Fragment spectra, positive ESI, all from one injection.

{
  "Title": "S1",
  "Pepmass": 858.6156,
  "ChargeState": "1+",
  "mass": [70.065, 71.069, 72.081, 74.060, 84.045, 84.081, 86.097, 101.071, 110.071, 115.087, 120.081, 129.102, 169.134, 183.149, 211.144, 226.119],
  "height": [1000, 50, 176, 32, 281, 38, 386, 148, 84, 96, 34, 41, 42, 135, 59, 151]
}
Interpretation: By mass alone: 115.087 C5H11N2O+, 110.071 C5H8N3+, 101.071 C4H9N2O+, 86.097 C5H12N+, 84.045 C4H6NO+, 72.081 C4H10N+, 70.065 C4H8N+. Often a marker: 84.045 (glutamate or glutamine fragment), 70.065 (proline immonium); isomers are possible. Retention 3.9 min.

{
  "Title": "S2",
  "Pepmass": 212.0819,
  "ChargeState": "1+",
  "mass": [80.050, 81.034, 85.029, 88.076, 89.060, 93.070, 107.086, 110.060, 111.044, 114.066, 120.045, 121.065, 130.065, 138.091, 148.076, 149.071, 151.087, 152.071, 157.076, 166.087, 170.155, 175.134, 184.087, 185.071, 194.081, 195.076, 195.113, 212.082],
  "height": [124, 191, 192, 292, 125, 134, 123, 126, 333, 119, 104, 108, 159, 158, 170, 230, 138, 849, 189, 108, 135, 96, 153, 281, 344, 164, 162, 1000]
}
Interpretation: Mass differences fit HCN to 185.071, CO to 184.087. By mass alone: 157.076 C10H9N2+, 138.091 C8H12NO+, 130.065 C9H8N+, 110.060 C6H8NO+, 107.086 C8H11+, 93.070 C7H9+, 89.060 C4H9O2+. Often a marker: 130.065 (indole methylene); isomers are possible. Retention 0.7 min.

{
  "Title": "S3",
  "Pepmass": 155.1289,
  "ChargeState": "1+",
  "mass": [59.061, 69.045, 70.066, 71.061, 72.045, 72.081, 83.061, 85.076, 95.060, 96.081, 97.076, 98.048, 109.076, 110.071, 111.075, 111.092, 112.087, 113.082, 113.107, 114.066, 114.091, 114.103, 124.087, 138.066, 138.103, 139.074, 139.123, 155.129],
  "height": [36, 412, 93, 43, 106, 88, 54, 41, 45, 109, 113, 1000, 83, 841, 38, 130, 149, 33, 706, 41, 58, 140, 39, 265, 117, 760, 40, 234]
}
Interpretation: Composition C7H15N4+; not identified further. Retention 8.1 min.
Peak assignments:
155.129: C7H15N4+ (precursor)
138.103: C7H12N3+ (loss of NH3)
114.103: C5H12N3+ (loss of C2H3N)
113.107: C6H13N2+ (loss of CH2N2)
112.087: C5H10N3+ (loss of C2H5N)
111.092: C6H11N2+ (loss of CH4N2)
110.071: C5H8N3+ (loss of C2H7N)
109.076: C6H9N2+ (loss of CH6N2)
97.076: C5H9N2+ (loss of C2H6N2)
96.081: C6H10N+ (loss of CH5N3)
95.060: C5H7N2+ (loss of C2H8N2)
85.076: C4H9N2+ (loss of C3H6N2)
83.061: C4H7N2+ (loss of C3H8N2)
72.081: C4H10N+ (loss of C3H5N3)
71.061: C3H7N2+ (loss of C4H8N2)
70.066: C4H8N+ (loss of C3H7N3)
69.045: C3H5N2+ (loss of C4H10N2)

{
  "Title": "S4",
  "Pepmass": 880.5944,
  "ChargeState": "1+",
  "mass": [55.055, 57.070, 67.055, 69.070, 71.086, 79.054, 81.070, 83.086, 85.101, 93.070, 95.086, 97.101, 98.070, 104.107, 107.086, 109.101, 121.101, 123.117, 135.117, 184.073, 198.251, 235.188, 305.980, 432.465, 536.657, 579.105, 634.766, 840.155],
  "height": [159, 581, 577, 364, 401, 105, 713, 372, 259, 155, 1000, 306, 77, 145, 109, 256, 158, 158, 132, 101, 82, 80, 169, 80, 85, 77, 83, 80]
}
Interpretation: C45H87NO13P+; most likely C45H83O13P as [M+NH4]+. No structure assigned. Class: Glycerophospholipids. Retention 6.8 min.
Peak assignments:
184.073: C5H15NO4P+
135.117: C10H15+
123.117: C9H15+
121.101: C9H13+
109.101: C8H13+
107.086: C8H11+
97.101: C7H13+
95.086: C7H11+
93.070: C7H9+
85.101: C6H13+
83.086: C6H11+
81.070: C6H9+
79.054: C6H7+
71.086: C5H11+
69.070: C5H9+
67.055: C5H7+
57.070: C4H9+
55.055: C4H7+

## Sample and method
Sample origin: Homo sapiens
Acquired on: Q Exactive
Material: human milk
MassIVE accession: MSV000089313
